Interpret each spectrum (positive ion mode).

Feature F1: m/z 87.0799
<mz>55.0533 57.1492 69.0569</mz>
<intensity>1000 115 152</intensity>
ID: Ion C5H11O+, likely [M+H]+ of C5H10O; structure open. A better scan would help confirm this. Retention time: 805 s.
Ranked candidates for C5H10O [M+H]+: Pentanal, CCCCC=O, p=6% | 2-Pentanone, CCCC(C)=O, p=5% | Isovaleraldehyde, CC(C)CC=O, p=4% | none of these, p=85%
Annotated peaks: 55.0533 C4H7+ loss of CH4O

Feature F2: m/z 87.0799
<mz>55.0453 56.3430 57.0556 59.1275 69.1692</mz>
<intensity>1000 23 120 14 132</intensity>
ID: Ion formula C5H11O+; adduct and structure open. A better scan would help confirm this. Much of the strong signal is not assigned to this ion. Retention time: 806 s.

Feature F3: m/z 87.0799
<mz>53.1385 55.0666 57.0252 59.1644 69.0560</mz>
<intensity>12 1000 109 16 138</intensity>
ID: Ion formula probably C5H11O+. A better scan would help confirm this. Much of the strong signal is not assigned to this ion. Retention time: 807 s.

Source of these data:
Organism: Homo sapiens
Instrument: LTQ Orbitrap Velos (Thermo Scientific)
Study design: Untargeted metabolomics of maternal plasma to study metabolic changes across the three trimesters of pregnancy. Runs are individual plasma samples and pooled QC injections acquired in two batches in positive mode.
Sample metadata: material: maternal plasma
Data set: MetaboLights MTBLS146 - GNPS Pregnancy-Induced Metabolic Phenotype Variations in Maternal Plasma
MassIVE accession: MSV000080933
